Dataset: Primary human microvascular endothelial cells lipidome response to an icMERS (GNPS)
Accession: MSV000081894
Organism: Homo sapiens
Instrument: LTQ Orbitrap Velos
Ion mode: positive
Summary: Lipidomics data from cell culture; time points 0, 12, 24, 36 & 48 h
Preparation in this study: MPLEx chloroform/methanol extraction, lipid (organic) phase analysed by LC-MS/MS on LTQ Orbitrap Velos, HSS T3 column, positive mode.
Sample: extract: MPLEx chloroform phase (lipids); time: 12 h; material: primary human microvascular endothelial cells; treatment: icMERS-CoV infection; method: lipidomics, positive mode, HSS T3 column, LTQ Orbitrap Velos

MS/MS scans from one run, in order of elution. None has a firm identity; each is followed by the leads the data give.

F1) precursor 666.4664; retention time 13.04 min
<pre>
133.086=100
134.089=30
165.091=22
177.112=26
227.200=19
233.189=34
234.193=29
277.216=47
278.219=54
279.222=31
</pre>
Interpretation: Ion formula probably C34H66NO11+. What was isolated is the M+2 isotope of that ion.

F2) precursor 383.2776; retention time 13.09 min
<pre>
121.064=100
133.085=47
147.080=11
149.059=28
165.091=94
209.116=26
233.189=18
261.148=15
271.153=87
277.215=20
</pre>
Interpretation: Likely Triton X-45(n=4), CC(C)(C)CC(C)(C)c1ccc(OCCOCCOCCOCCO)cc1 (C22H38O5, [M+H]+). Likely class: Benzene and substituted derivatives.
Peak formulas, by exact mass: 121.064 = C8H9O+ | 147.080 = C10H11O+ | 149.059 = C9H9O2+ | 165.091 = C10H13O2+ | 209.116 = C12H17O3+ | 233.189 = C16H25O+ (*CCOc1ccc(C(C)(C)CC(C)(C)C)cc1) | 271.153 = C14H23O5+ (*c1ccc(OCCOCCOCCOCCO)cc1) | 277.215 = C18H29O2+ (*CCOCCOc1ccc(C(C)(C)CC(C)(C)C)cc1)
Candidates for C22H38O5 [M+H]+, with the chance of each: Triton X-45(n=4), CC(C)(C)CC(C)(C)c1ccc(OCCOCCOCCOCCO)cc1: 75% | other: 25%

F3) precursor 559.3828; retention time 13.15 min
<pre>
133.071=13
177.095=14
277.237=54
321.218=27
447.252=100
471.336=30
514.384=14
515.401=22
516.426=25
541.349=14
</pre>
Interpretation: Ion formula C30H55O9+; adduct and structure open. A better scan would help confirm this. Some main peaks are unassigned, so the spectrum may be mixed.

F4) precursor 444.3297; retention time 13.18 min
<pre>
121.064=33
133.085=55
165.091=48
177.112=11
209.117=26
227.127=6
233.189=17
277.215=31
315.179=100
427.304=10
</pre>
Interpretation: Likely CC(C)(C)CC(C)(C)c1ccc(OCCOCCOCCOCCOCCO)cc1 (C24H42O6, [M+NH4]+). Likely class: Benzene and substituted derivatives.
Peak formulas, by exact mass: 121.064 = C8H9O+ | 165.091 = C10H13O2+ | 209.117 = C12H17O3+ | 227.127 = C12H19O4+ | 233.189 = C16H25O+ (*CCOc1ccc(C(C)(C)CC(C)(C)C)cc1) | 315.179 = C16H27O6+ (*c1ccc(OCCOCCOCCOCCOCCO)cc1) | 427.304 = C24H43O6+ (NH3 lost)
Candidates for C24H42O6 [M+NH4]+, with the chance of each: CC(C)(C)CC(C)(C)c1ccc(OCCOCCOCCOCCOCCO)cc1: 71% | CCCCCC(C)(C)c1ccc(OCCOCCOCCOCCOCCO)cc1: 4% | other: 25%

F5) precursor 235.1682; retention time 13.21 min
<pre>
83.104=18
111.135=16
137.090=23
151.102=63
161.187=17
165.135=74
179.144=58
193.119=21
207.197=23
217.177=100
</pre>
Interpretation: Ion formula C15H23O2+; adduct and structure open. A better scan would help confirm this. Some main peaks are unassigned, so the spectrum may be mixed.

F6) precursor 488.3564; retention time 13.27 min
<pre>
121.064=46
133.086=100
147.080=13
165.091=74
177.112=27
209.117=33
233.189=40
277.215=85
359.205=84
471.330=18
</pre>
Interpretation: Likely CC(C)(C)CC(C)(C)c1ccc(OCCOCCOCCOCCOCCOCCO)cc1 (C26H46O7, [M+NH4]+). Likely class: Benzene and substituted derivatives.
Peak formulas, by exact mass: 121.064 = C8H9O+ | 147.080 = C10H11O+ | 165.091 = C10H13O2+ | 209.117 = C12H17O3+ | 233.189 = C16H25O+ (*CCOc1ccc(C(C)(C)CC(C)(C)C)cc1) | 359.205 = C18H31O7+ (*c1ccc(OCCOCCOCCOCCOCCOCCO)cc1) | 471.330 = C26H47O7+ (NH3 lost)
Candidates for C26H46O7 [M+NH4]+, with the chance of each: CC(C)(C)CC(C)(C)c1ccc(OCCOCCOCCOCCOCCOCCO)cc1: 73% | other: 27%

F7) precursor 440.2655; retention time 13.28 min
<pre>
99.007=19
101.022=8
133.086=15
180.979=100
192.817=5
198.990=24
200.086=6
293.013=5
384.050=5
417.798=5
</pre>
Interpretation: [M+NH4]+ of C20H38O7S; probably Docusate, CCCCC(CC)COC(=O)CC(C(=O)OCC(CC)CCCC)S(=O)(=O)O or a near isomer.
Peak formulas, by exact mass: 99.007 = C4H3O3+ | 101.022 = C4H5O3+ | 133.086 = C6H13O3+ | 180.979 = C4H5O6S+ | 198.990 = C4H7O7S+
Candidates for C20H38O7S [M+NH4]+, with the chance of each: Docusate, CCCCC(CC)COC(=O)CC(C(=O)OCC(CC)CCCC)S(=O)(=O)O: 25% | 1,4-dioctoxy-1,4-dioxobutane-2-sulfonic acid, CCCCCCCCOC(=O)CC(C(=O)OCCCCCCCC)S(=O)(=O)O: 8% | CCCC(C)C(CC)OC(=O)CC(C(=O)OC(CC)C(C)CCC)S(=O)(=O)O: 6% | 1,4-di(octan-2-yloxy)-1,4-dioxobutane-2-sulfonic acid, CCCCCCC(C)OC(=O)CC(C(=O)OC(C)CCCCCC)S(=O)(=O)O: 5% | 1,4-di(octan-3-yloxy)-1,4-dioxobutane-2-sulfonic acid, CCCCCC(CC)OC(=O)CC(C(=O)OC(CC)CCCCC)S(=O)(=O)O: 4% | other: 52%

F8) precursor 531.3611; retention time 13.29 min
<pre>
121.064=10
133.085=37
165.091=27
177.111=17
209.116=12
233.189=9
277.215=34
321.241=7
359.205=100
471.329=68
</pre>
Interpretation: Ion formula probably C27H51N2O8+.
Peak formulas, by exact mass: 121.064 = C8H9O+ | 165.091 = C10H13O2+ | 209.116 = C12H17O3+ | 233.189 = C16H25O+ | 277.215 = C18H29O2+ | 321.241 = C20H33O3+ | 359.205 = C18H31O7+ | 471.329 = C26H47O7+ (CH4N2O lost)
Candidates for C27H47NO8 [M+NH4]+, with the chance of each: CC(C)(C)CC(C)(C)c1ccc(OCCOCCOCCOCCOCCOCCOC(N)=O)cc1 (in silico): 20% | other: 80%

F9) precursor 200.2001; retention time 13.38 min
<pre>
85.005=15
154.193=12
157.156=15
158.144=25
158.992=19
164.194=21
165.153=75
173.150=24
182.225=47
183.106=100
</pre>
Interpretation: Ion formula probably C12H26NO+.

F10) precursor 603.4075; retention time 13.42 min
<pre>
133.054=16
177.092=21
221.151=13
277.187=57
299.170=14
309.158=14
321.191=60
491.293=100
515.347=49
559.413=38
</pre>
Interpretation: Ion formula probably C32H59O10+. A better scan would help confirm this. Some main peaks are unassigned, so the spectrum may be mixed.

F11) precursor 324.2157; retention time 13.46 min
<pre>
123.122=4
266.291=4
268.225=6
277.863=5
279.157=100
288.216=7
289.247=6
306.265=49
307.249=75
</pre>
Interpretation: Ion formula probably C18H30NO4+.

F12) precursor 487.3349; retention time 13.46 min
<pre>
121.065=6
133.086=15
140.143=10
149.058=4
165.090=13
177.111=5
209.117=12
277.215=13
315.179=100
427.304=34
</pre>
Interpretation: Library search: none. Formula candidates: C25H47N2O7+ 0.28. Low-mass fragments fit 140.143 C9H18N+, 133.086 C6H13O3+, 121.065 C8H9O+. Often a marker: 133.086 (polyethylene glycol unit); isomers are possible.

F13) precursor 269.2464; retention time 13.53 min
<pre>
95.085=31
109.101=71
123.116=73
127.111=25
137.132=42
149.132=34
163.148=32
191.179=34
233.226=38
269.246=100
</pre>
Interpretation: Likely formula C17H32O2 ([M+H]+, ion C17H33O2+).
Peak formulas, by exact mass: 95.085 = C7H11+ | 109.101 = C8H13+ | 123.116 = C9H15+ | 127.111 = C8H15O+ | 137.132 = C10H17+ | 191.179 = C14H23+ (C3H10O2 lost) | 233.226 = C17H29+ (2 H2O lost) | 269.246 = precursor

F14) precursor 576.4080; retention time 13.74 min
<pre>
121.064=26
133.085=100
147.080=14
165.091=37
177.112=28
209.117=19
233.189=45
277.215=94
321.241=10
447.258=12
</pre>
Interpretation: [M+NH4]+ of C30H54O9; best candidate, uncertain: Anapoe-X-114, CC(C)(C)CC(C)(C)c1ccc(OCCOCCOCCOCCOCCOCCOCCOCCO)cc1.
Peak formulas, by exact mass: 121.064 = C8H9O+ | 133.085 = C6H13O3+ | 147.080 = C10H11O+ | 165.091 = C10H13O2+ | 177.112 = C8H17O4+ | 209.117 = C12H17O3+ | 233.189 = C16H25O+ | 277.215 = C18H29O2+ | 447.258 = C22H39O9+
Candidates for C30H54O9 [M+NH4]+, with the chance of each: Anapoe-X-114, CC(C)(C)CC(C)(C)c1ccc(OCCOCCOCCOCCOCCOCCOCCOCCO)cc1: 61% | other: 39%

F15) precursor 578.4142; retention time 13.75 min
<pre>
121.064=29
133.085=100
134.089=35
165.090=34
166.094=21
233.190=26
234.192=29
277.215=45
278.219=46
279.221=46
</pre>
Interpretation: Likely formula C30H54O9 ([M+NH4]+, ion C30H58NO9+). What was isolated is the M+2 isotope of that ion.

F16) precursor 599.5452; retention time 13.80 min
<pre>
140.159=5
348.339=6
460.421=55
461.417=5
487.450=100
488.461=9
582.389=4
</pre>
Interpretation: Ion formula probably C35H67N8+. A better scan would help confirm this.

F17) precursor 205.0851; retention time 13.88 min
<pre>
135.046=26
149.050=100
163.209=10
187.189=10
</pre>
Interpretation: Ion formula probably C12H13O3+. A better scan would help confirm this. Some main peaks are unassigned, so the spectrum may be mixed.

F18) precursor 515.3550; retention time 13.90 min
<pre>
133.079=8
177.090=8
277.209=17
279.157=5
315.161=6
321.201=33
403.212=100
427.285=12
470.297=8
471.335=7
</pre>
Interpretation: Ion formula C28H51O8+; adduct and structure open. A better scan would help confirm this. Some main peaks are unassigned, so the spectrum may be mixed.

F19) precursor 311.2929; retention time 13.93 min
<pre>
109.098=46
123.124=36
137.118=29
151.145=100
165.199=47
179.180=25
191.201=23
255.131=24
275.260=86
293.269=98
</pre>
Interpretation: Ion formula probably C20H39O2+. Some main peaks are unassigned, so the spectrum may be mixed.

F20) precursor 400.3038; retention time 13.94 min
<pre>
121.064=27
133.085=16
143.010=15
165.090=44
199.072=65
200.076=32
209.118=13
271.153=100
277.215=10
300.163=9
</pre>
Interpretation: [M+NH4]+ of C22H38O5; best candidate, uncertain: Triton X-45(n=4), CC(C)(C)CC(C)(C)c1ccc(OCCOCCOCCOCCO)cc1. Likely class: Benzene and substituted derivatives.
Peak formulas, by exact mass: 121.064 = C8H9O+ | 165.090 = C10H13O2+ | 271.153 = C14H23O5+
Candidates for C22H38O5 [M+NH4]+, with the chance of each: Triton X-45(n=4), CC(C)(C)CC(C)(C)c1ccc(OCCOCCOCCOCCO)cc1: 70% | other: 30%

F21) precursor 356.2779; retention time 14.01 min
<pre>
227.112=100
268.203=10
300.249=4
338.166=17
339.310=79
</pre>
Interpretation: Ion formula C20H38NO4+; adduct and structure open. A better scan would help confirm this. Some main peaks are unassigned, so the spectrum may be mixed.

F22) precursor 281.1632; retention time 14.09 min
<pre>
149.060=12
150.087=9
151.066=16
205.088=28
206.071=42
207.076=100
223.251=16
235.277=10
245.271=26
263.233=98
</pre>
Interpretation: Ion formula probably C18H21N2O+. Some main peaks are unassigned, so the spectrum may be mixed.

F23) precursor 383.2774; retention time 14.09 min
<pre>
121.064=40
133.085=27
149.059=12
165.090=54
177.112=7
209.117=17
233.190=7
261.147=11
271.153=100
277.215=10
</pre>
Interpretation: Likely Triton X-45(n=4), CC(C)(C)CC(C)(C)c1ccc(OCCOCCOCCOCCO)cc1 (C22H38O5, [M+H]+). Likely class: Benzene and substituted derivatives.
Peak formulas, by exact mass: 121.064 = C8H9O+ | 149.059 = C9H9O2+ | 165.090 = C10H13O2+ | 209.117 = C12H17O3+ | 233.190 = C16H25O+ (*CCOc1ccc(C(C)(C)CC(C)(C)C)cc1) | 271.153 = C14H23O5+ (*c1ccc(OCCOCCOCCOCCO)cc1) | 277.215 = C18H29O2+ (*CCOCCOc1ccc(C(C)(C)CC(C)(C)C)cc1)
Candidates for C22H38O5 [M+H]+, with the chance of each: Triton X-45(n=4), CC(C)(C)CC(C)(C)c1ccc(OCCOCCOCCOCCO)cc1: 75% | other: 25%

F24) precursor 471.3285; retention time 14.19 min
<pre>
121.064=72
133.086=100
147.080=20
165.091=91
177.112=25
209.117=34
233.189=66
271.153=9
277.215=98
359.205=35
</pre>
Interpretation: [M+H]+ of C26H46O7; best candidate, uncertain: CC(C)(C)CC(C)(C)c1ccc(OCCOCCOCCOCCOCCOCCO)cc1. Likely class: Benzene and substituted derivatives.
Peak formulas, by exact mass: 121.064 = C8H9O+ | 147.080 = C10H11O+ | 165.091 = C10H13O2+ | 209.117 = C12H17O3+ | 233.189 = C16H25O+ | 271.153 = C14H23O5+ | 277.215 = C18H29O2+ | 359.205 = C18H31O7+
Candidates for C26H46O7 [M+H]+, with the chance of each: CC(C)(C)CC(C)(C)c1ccc(OCCOCCOCCOCCOCCOCCO)cc1: 67% | other: 33%

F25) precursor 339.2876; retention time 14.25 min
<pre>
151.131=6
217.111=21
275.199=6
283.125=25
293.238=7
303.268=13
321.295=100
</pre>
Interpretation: Ion formula C21H39O3+; adduct and structure open. A better scan would help confirm this. Some main peaks are unassigned, so the spectrum may be mixed.

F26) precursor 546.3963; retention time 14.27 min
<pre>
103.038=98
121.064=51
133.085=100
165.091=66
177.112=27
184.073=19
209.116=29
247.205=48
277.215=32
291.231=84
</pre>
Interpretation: [M+NH4]+ of C29H52O8; a weak lead is CCCCCCCCCc1ccc(OCCOCCOCCOCCOCCOCCOCCO)cc1 or something close to it.
Peak formulas, by exact mass: 103.038 = C4H7O3+ | 121.064 = C8H9O+ | 165.091 = C10H13O2+ | 184.073 = C9H12O4+• | 209.116 = C12H17O3+ | 247.205 = C17H27O+ | 277.215 = C18H29O2+ | 291.231 = C19H31O2+
Candidates for C29H52O8 [M+NH4]+, with the chance of each: CCCCCCCCCc1ccc(OCCOCCOCCOCCOCCOCCOCCO)cc1: 21% | CCCCCCC(C)(C)c1ccc(OCCOCCOCCOCCOCCOCCOCCO)cc1: 17% | other: 62%

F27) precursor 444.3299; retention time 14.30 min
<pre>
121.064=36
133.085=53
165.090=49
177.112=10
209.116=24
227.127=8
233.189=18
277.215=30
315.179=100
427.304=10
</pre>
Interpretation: Likely CC(C)(C)CC(C)(C)c1ccc(OCCOCCOCCOCCOCCO)cc1 (C24H42O6, [M+NH4]+).
Peak formulas, by exact mass: 121.064 = C8H9O+ | 165.090 = C10H13O2+ | 209.116 = C12H17O3+ | 227.127 = C12H19O4+ | 233.189 = C16H25O+ (*CCOc1ccc(C(C)(C)CC(C)(C)C)cc1) | 315.179 = C16H27O6+ (*c1ccc(OCCOCCOCCOCCOCCO)cc1) | 427.304 = C24H43O6+ (NH3 lost)
Candidates for C24H42O6 [M+NH4]+, with the chance of each: CC(C)(C)CC(C)(C)c1ccc(OCCOCCOCCOCCOCCO)cc1: 71% | CCCCCC(C)(C)c1ccc(OCCOCCOCCOCCOCCO)cc1: 4% | other: 25%

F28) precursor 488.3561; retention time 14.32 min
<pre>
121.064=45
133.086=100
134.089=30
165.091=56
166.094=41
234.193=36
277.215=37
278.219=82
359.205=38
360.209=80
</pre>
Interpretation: [M+NH4]+ of C26H46O7; best candidate, uncertain: CC(C)(C)CC(C)(C)c1ccc(OCCOCCOCCOCCOCCOCCO)cc1.

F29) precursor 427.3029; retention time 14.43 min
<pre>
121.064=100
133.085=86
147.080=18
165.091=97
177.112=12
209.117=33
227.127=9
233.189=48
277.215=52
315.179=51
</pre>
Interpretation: [M+H]+ of C24H42O6; best candidate, uncertain: CC(C)(C)CC(C)(C)c1ccc(OCCOCCOCCOCCOCCO)cc1. Likely class: Benzene and substituted derivatives.
Peak formulas, by exact mass: 121.064 = C8H9O+ | 147.080 = C10H11O+ | 165.091 = C10H13O2+ | 209.117 = C12H17O3+ | 227.127 = C12H19O4+ | 233.189 = C16H25O+ | 277.215 = C18H29O2+ | 315.179 = C16H27O6+
Candidates for C24H42O6 [M+H]+, with the chance of each: CC(C)(C)CC(C)(C)c1ccc(OCCOCCOCCOCCOCCO)cc1: 69% | CCCCCC(C)(C)c1ccc(OCCOCCOCCOCCOCCO)cc1: 4% | other: 27%

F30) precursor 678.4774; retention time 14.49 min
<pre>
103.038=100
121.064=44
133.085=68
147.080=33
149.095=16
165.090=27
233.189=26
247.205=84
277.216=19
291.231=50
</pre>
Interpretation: Likely formula C35H64O11 ([M+NH4]+, ion C35H68NO11+).
Peak formulas, by exact mass: 103.038 = C4H7O3+ | 121.064 = C8H9O+ | 133.085 = C6H13O3+ | 147.080 = C10H11O+ | 149.095 = C10H13O+ | 165.090 = C10H13O2+ | 233.189 = C16H25O+ | 247.205 = C17H27O+ | 277.216 = C18H29O2+ | 291.231 = C19H31O2+
Candidates for C35H64O11 [M+NH4]+, with the chance of each: CCCCCCCCCc1ccc(OCCOCCOCCOCCOCCOCCOCCOCCOCCOCCO)cc1: 44% | other: 56%

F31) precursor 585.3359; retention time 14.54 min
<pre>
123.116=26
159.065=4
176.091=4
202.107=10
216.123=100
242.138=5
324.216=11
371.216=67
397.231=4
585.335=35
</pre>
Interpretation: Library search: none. Formula candidates: C29H49N2O10+ 0.22. Low-mass fragments fit 123.116 C9H15+.

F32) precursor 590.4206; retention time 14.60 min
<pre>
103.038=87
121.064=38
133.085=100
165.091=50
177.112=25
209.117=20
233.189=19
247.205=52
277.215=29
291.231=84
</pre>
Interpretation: [M+NH4]+ of C31H56O9; a weak lead is CCCCCCCCCc1ccc(OCCOCCOCCOCCOCCOCCOCCOCCO)cc1 or something close to it.
Peak formulas, by exact mass: 103.038 = C4H7O3+ | 121.064 = C8H9O+ | 165.091 = C10H13O2+ | 209.117 = C12H17O3+ | 233.189 = C16H25O+ | 247.205 = C17H27O+ | 277.215 = C18H29O2+ | 291.231 = C19H31O2+
Candidates for C31H56O9 [M+NH4]+, with the chance of each: CCCCCCCCCc1ccc(OCCOCCOCCOCCOCCOCCOCCOCCO)cc1: 20% | CCCCCCC(C)(C)c1ccc(OCCOCCOCCOCCOCCOCCOCCOCCO)cc1: 11% | other: 69%

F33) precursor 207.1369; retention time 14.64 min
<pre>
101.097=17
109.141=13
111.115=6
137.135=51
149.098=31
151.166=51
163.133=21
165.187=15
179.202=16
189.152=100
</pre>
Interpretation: Ion formula C13H19O2+; adduct and structure open. A better scan would help confirm this. Some main peaks are unassigned, so the spectrum may be mixed.

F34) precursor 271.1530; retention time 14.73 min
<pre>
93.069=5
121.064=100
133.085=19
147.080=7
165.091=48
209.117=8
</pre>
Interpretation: Likely 2-[2-[2-(2-phenoxyethoxy)ethoxy]ethoxy]ethanol, OCCOCCOCCOCCOc1ccccc1 (C14H22O5, [M+H]+).
Peak formulas, by exact mass: 93.069 = C7H9+ | 121.064 = C8H9O+ (*CCOc1ccccc1) | 133.085 = C6H13O3+ (*CCOCCOCCO) | 147.080 = C10H11O+ | 165.091 = C10H13O2+ (*CCOCCOc1ccccc1) | 209.117 = C12H17O3+ (*CCOCCOCCOc1ccccc1)
Candidates for C14H22O5 [M+H]+, with the chance of each: 2-[2-[2-(2-phenoxyethoxy)ethoxy]ethoxy]ethanol, OCCOCCOCCOCCOc1ccccc1: 74% | other: 26%
